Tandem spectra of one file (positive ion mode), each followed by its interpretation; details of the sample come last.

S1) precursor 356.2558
(69.070,5)(C5H9+)  (86.097,19)(C5H12N+)  (98.097,100)(C6H12N+)  (99.100,5)  (100.113,5)(C6H14N+)  (105.033,29)(C7H5O+)  (155.119,23)(C8H15N2O+)  (163.076,22)(C10H11O2+)  (183.187,64)(C11H23N2+)  (184.190,7)  (211.183,40)(C12H23N2O+)  (212.185,5)  (215.024,6)  (239.175,6)(C13H23N2O2+)  (243.175,7)(C17H23O+)  (285.060,4)  (354.194,4)
-> Tentative composition C18H34N3O4+. Confidence 0.70. tR 216 s.

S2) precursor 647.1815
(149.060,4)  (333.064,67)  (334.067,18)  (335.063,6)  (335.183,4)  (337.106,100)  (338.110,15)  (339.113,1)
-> Candidate ion formulas, none certain: C27H35O18+ (score 0.49, explains 97%). tR 233 s.

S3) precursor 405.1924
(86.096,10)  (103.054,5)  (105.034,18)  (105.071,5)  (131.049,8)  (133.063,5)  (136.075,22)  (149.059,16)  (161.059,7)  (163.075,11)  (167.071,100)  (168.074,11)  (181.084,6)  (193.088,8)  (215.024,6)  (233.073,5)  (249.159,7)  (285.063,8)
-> By mass alone: 86.096 C5H12N+. Candidate ion formulas, none certain: C23H25N4O3+ (score 0.14, explains 90%). tR 208 s.

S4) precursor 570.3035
(116.070,6)(C5H10NO2+)  (146.063,7)(C6H12NOS+)  (196.136,10)(C11H18NO2+)  (213.124,100)(C10H17N2O3+)  (214.128,12)  (217.100,9)  (227.087,4)  (245.096,18)  (245.186,4)  (249.113,6)  (261.108,6)  (323.198,37)  (324.202,4)  (337.108,11)  (353.212,6)  (365.138,6)  (371.218,10)  (533.269,4)
-> Likely formula C26H43N5O7S ([M+H]+, ion C26H44N5O7S+). A better scan would help confirm this. Confidence 0.75. tR 200 s.

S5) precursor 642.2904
(149.060,14)(C9H9O2+)  (164.107,11)(C10H14NO+)  (188.072,9)(C11H10NO2+)  (196.135,27)(C11H18NO2+)  (230.140,18)(C11H20NO4+)  (318.184,25)(C17H24N3O3+)  (396.191,100)  (397.196,27)  (408.193,11)  (426.202,40)  (427.209,16)  (444.215,38)  (445.217,10)  (462.226,25)(C23H32N3O7+)  (463.228,9)  (606.269,21)(C29H40N3O11+)  (607.272,12)  (624.281,12)(C29H42N3O12+)
-> Tentative composition C29H44N3O13+. Confidence 0.53. tR 172 s.

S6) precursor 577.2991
(116.071,5)(C5H10NO2+)  (120.081,11)(C8H10N+)  (149.059,6)  (207.115,4)(C11H15N2O2+)  (213.093,3)  (233.077,6)  (261.111,39)  (262.117,6)  (265.144,9)  (266.150,3)  (267.056,4)  (267.160,9)  (337.105,100)(C15H17N2O7+)  (338.109,16)  (365.138,85)(C17H21N2O7+)  (366.139,19)  (367.143,4)  (487.555,5)
-> Likely formula C27H40N6O8 ([M+H]+, ion C27H41N6O8+). A better scan would help confirm this. Confidence 0.82. tR 186 s.

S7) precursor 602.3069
(116.070,6)  (196.133,8)(C11H18NO2+)  (213.123,10)(C10H17N2O3+)  (217.119,100)(C9H17N2O4+)  (218.123,10)  (227.105,5)  (229.085,5)  (245.115,29)(C10H17N2O5+)  (273.109,57)(C11H17N2O6+)  (274.110,7)  (305.091,9)  (337.110,10)  (357.183,23)  (358.197,5)  (365.138,16)(C17H21N2O7+)  (386.195,6)(C17H28N3O7+)  (387.192,7)(C16H27N4O7+)  (407.059,8)
-> Likely formula C26H43N5O11 ([M+H]+, ion C26H44N5O11+). A better scan would help confirm this. Confidence 0.85. tR 179 s.

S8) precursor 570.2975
(116.070,10)(C5H10NO2+)  (146.065,5)(C6H12NOS+)  (164.109,6)  (196.133,12)(C11H18NO2+)  (210.112,4)(C11H16NO3+)  (213.125,100)(C10H17N2O3+)  (214.126,11)  (217.101,10)  (245.096,14)  (245.186,4)  (323.198,31)  (324.203,7)  (337.104,9)  (353.209,6)  (365.139,11)  (371.217,9)  (389.228,4)  (533.271,3)
-> Likely formula C26H43N5O7S ([M+H]+, ion C26H44N5O7S+). Confidence 0.78. tR 201 s.

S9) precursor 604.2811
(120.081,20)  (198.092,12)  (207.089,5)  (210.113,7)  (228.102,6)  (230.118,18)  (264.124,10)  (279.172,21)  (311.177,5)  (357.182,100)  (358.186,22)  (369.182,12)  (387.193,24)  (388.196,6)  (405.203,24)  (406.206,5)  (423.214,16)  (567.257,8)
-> Candidate ion formulas, none certain: C37H38N3O5+ (score 0.16, explains 100%). tR 183 s.

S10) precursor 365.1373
(105.034,9)(C7H5O+)  (215.027,7)  (243.101,5)  (301.096,5)  (365.137,100)(precursor)
-> [M+Na]+ of C20H22O5; a weak lead is Di(propylene glycol) dibenzoate, CC(COCC(C)OC(=O)c1ccccc1)OC(=O)c1ccccc1 or something close to it. A better scan would help confirm this. Confidence 0.59. tR 217 s.
Possible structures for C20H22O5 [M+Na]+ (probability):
  10% Di(propylene glycol) dibenzoate, CC(COCC(C)OC(=O)c1ccccc1)OC(=O)c1ccccc1
  5% 3-(3-benzoyloxypropoxy)propyl benzoate, O=C(OCCCOCCCOC(=O)c1ccccc1)c1ccccc1
  4% 2-(2-benzoyloxypropoxy)propyl benzoate, CC(COC(=O)c1ccccc1)OCC(C)OC(=O)c1ccccc1
  3% [2-(benzoyloxymethyl)-2-(hydroxymethyl)butyl] benzoate, CCC(CO)(COC(=O)c1ccccc1)COC(=O)c1ccccc1
  78% something else

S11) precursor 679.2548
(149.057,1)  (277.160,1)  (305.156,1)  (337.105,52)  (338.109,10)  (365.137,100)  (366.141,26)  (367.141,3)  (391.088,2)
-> Tentative composition C38H40NaO10+. Another ion of the same compound would help confirm this. Confidence 0.86. tR 205 s.

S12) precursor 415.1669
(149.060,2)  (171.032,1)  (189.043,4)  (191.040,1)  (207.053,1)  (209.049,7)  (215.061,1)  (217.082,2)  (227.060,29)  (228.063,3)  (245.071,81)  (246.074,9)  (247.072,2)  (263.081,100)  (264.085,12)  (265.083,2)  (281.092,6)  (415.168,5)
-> Tentative composition C30H23O2+. May be an in-source fragment. Some main peaks are unassigned, so the spectrum may be mixed. tR 212 s.

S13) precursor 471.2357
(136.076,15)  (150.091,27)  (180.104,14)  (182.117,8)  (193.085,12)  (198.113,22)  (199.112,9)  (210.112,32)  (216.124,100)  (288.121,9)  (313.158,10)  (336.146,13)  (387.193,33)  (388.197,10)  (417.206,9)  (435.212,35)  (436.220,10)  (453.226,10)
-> Precursor loses 2 H2O to 435.212. Candidate ion formulas, none certain: C22H35N2O9+ (score 0.25, explains 97%). tR 185 s.

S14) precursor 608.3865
(89.061,7)(C4H9O2+)  (120.080,5)  (133.087,25)(C6H13O3+)  (149.060,4)(C9H9O2+)  (213.125,10)  (251.178,5)(C19H23+)  (267.157,100)(C15H23O4+)  (268.161,13)  (291.120,9)  (293.161,22)(C13H25O7+)  (337.108,8)  (365.138,23)  (378.251,8)  (389.091,4)  (399.077,9)  (400.080,5)  (417.084,5)  (591.363,9)(C26H55O14+)
-> Tentatively HO-PEG13-OH, OCCOCCOCCOCCOCCOCCOCCOCCOCCOCCOCCOCCOCCO (C26H54O14, [M+NH4]+). Confidence 0.66. tR 205 s.
Possible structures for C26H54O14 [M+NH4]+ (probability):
  66% HO-PEG13-OH, OCCOCCOCCOCCOCCOCCOCCOCCOCCOCCOCCOCCOCCO
  34% something else

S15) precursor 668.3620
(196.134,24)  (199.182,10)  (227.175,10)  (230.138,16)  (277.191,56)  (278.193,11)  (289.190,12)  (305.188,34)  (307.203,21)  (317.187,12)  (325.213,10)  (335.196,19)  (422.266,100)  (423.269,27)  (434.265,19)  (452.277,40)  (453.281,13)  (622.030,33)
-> Not annotated. tR 182 s.

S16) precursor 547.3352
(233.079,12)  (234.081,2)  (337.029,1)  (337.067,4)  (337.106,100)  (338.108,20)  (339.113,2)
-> Tentative composition C24H51O13+. A better scan would help confirm this. Some main peaks are unassigned, so the spectrum may be mixed. tR 201 s.

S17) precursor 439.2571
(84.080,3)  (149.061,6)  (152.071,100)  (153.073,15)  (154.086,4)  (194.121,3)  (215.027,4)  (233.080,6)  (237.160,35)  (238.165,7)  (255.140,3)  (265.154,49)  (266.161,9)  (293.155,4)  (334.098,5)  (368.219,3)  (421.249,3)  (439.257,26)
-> Candidate ion formulas, none certain: C21H35N4O6+ (score 0.12, explains 90%). tR 174 s.

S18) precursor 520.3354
(107.064,6)  (134.071,44)  (141.105,11)  (156.081,100)(C11H10N+)  (157.084,14)  (174.092,27)(C11H12NO+)  (183.091,8)  (201.105,9)  (245.103,8)(C11H17O6+)  (249.111,8)(C14H17O4+)  (293.161,45)  (335.175,11)  (342.182,16)  (343.178,8)  (360.192,9)(C13H30NO10+)  (361.196,6)  (362.183,32)  (376.201,8)
-> Tentative composition C22H50NO12+. A better scan would help confirm this. Confidence 0.72. tR 195 s.

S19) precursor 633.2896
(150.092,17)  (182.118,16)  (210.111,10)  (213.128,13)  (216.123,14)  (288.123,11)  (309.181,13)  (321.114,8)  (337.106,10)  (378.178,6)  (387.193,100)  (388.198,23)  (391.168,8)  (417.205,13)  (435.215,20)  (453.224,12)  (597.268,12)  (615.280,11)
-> Precursor loses H2O to 615.280, 2 H2O to 597.268, C6H12O6 to 453.224, C12H20O10 to 309.181. Candidate ion formulas, none certain: C28H45N2O14+ (score 0.21, explains 100%). tR 182 s.

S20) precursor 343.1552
(105.034,91)(C7H5O+)  (106.037,7)  (131.000,3)  (140.048,4)  (145.077,2)  (149.015,2)  (149.061,3)  (153.053,5)  (155.070,3)  (163.077,100)(C10H11O2+)  (164.080,7)  (165.090,2)  (167.075,2)  (181.049,31)(C9H9O4+)  (182.054,4)  (215.021,3)  (249.111,4)
-> Tentatively Di(propylene glycol) dibenzoate, CC(COCC(C)OC(=O)c1ccccc1)OC(=O)c1ccccc1 (C20H22O5, [M+H]+). Class: Benzene and substituted derivatives. Confidence 0.59. tR 198 s.
Possible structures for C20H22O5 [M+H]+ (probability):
  59% Di(propylene glycol) dibenzoate, CC(COCC(C)OC(=O)c1ccccc1)OC(=O)c1ccccc1
  11% 2-(2-benzoyloxypropoxy)propyl benzoate, CC(COC(=O)c1ccccc1)OCC(C)OC(=O)c1ccccc1
  10% 3-(3-benzoyloxypropoxy)propyl benzoate, O=C(OCCCOCCCOC(=O)c1ccccc1)c1ccccc1
  9% 2-(1-benzoyloxypropan-2-yloxy)propyl benzoate, CC(COC(=O)c1ccccc1)OC(C)COC(=O)c1ccccc1
  11% something else

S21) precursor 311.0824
(92.050,21)(C6H6N+ (*c1ccc(N)cc1))  (108.045,35)(C6H6NO+)  (109.048,2)  (110.060,3)  (125.059,3)  (127.051,3)  (141.054,4)  (154.062,11)(C6H8N3O2+ (*Nc1cc(OC)nc(OC)n1))  (155.069,8)  (156.012,39)(C6H6NO2S+ (*S(=O)(=O)c1ccc(N)cc1))  (156.078,100)(C6H10N3O2+ (*Nc1cc(OC)nc(OC)n1))  (157.015,3)  (157.080,7)  (173.059,7)  (218.024,8)(C6H8N3O4S+ (*S(=O)(=O)Nc1cc(OC)nc(OC)n1))  (230.081,4)  (245.104,11)(C12H13N4O2+)  (311.083,18)(precursor)
-> Likely Sulfadimethoxine, COc1cc(NS(=O)(=O)c2ccc(N)cc2)nc(OC)n1 (C12H14N4O4S, [M+H]+). Class: Benzene and substituted derivatives. Confidence 0.79. tR 232 s.
Possible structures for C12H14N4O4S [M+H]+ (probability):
  79% Sulfadimethoxine, COc1cc(NS(=O)(=O)c2ccc(N)cc2)nc(OC)n1
  9% sulphamoprine, COc1cc(OC)nc(NS(=O)(=O)c2ccc(N)cc2)n1
  5% Sulfadoxine, COc1ncnc(NS(=O)(=O)c2ccc(N)cc2)c1OC
  7% something else

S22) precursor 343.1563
(105.034,100)(C7H5O+)  (106.037,11)  (149.060,3)  (163.077,84)(C10H11O2+)  (164.079,8)  (184.043,3)  (197.010,2)  (215.021,2)  (301.097,2)
-> Tentatively Di(propylene glycol) dibenzoate, CC(COCC(C)OC(=O)c1ccccc1)OC(=O)c1ccccc1 (C20H22O5, [M+H]+). Class: Benzene and substituted derivatives. Confidence 0.60. tR 229 s.
Possible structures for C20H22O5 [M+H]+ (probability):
  60% Di(propylene glycol) dibenzoate, CC(COCC(C)OC(=O)c1ccccc1)OC(=O)c1ccccc1
  11% 2-(2-benzoyloxypropoxy)propyl benzoate, CC(COC(=O)c1ccccc1)OCC(C)OC(=O)c1ccccc1
  10% 3-(3-benzoyloxypropoxy)propyl benzoate, O=C(OCCCOCCCOC(=O)c1ccccc1)c1ccccc1
  9% 2-(1-benzoyloxypropan-2-yloxy)propyl benzoate, CC(COC(=O)c1ccccc1)OC(C)COC(=O)c1ccccc1
  10% something else

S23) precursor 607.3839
(70.065,4)  (116.071,4)  (169.134,25)(C9H17N2O+)  (197.129,61)(C10H17N2O2+)  (198.132,7)  (213.124,100)(C10H17N2O3+)  (214.127,13)  (296.198,80)(C15H26N3O3+)  (297.200,13)  (312.192,5)  (358.186,3)  (367.272,10)  (368.274,3)  (393.252,3)  (395.267,29)  (396.269,8)  (492.319,4)(C25H42N5O5+)  (607.384,6)(precursor)
-> [M+H]+ of C30H50N6O7; a weak lead is CC(C)C(NC(=O)C1CCCN1)C(=O)NC(C(=O)NC(C(=O)N1CCCC1C(=O)N1CCCC1C(=O)O)C(C)C)C(C)C or something close to it. Class: Polypeptides. Confidence 0.65. tR 185 s.
Possible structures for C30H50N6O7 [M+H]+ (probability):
  65% CC(C)C(NC(=O)C1CCCN1)C(=O)NC(C(=O)NC(C(=O)N1CCCC1C(=O)N1CCCC1C(=O)O)C(C)C)C(C)C
  4% CC(C)C(N)C(=O)N1CCCC1C(=O)NC(C(=O)NC(C(=O)N1CCCC1C(=O)N1CCCC1C(=O)O)C(C)C)C(C)C (in silico)
  31% something else

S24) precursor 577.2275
(149.059,8)  (213.124,4)  (233.079,8)  (245.069,7)(C10H13O7+)  (261.111,37)  (262.113,4)  (263.081,10)  (263.124,4)  (265.143,22)  (267.156,6)(C13H24NaO4+)  (337.105,92)(C18H18NaO5+)  (338.108,13)  (365.137,100)(C20H22NaO5+)  (366.141,18)  (487.558,5)  (541.178,14)  (542.178,6)  (577.229,13)(precursor)
-> [M+Na]+ of C27H38O12; a weak lead is Ssioriside, COc1cc(CC(CO)C(COC2OCC(O)C(O)C2O)Cc2cc(OC)c(O)c(OC)c2)cc(OC)c1O or something close to it. Another ion of the same compound would help confirm this. Confidence 0.51. tR 210 s.

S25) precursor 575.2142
(213.122,9)  (215.138,4)  (233.079,8)(C11H14NaO4+)  (249.116,11)  (250.113,4)  (261.111,56)  (262.114,7)  (263.092,4)  (285.064,6)(C12H13O8+)  (337.107,95)(C18H18NaO5+)  (338.107,16)  (339.115,5)  (365.138,100)(C20H22NaO5+)  (366.141,28)  (369.155,4)  (381.056,5)  (572.330,8)  (575.210,66)(precursor)
-> [M+Na]+ of C27H36O12; probably Lyoniside, COc1cc(C2c3c(cc(OC)c(O)c3OC)CC(CO)C2COC2OCC(O)C(O)C2O)cc(OC)c1O or a near isomer. A better scan would help confirm this. Confidence 0.74. tR 198 s.
Possible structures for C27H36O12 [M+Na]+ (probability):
  23% Lyoniside, COc1cc(C2c3c(cc(OC)c(O)c3OC)CC(CO)C2COC2OCC(O)C(O)C2O)cc(OC)c1O
  4% COc1cc(C2c3c(cc(OC)c(OC4OCC(O)C(O)C4O)c3OC)CC(CO)C2CO)cc(OC)c1O
  73% something else

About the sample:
Organism or sample type: Homo sapiens
Mass spectrometer: maXis
Preparation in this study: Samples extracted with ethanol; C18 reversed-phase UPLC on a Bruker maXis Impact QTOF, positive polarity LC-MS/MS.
Clinical group: healthy late preterm infant
Method: C18 RP-UPLC maXis Impact positive mode
Material: feces
Keywords: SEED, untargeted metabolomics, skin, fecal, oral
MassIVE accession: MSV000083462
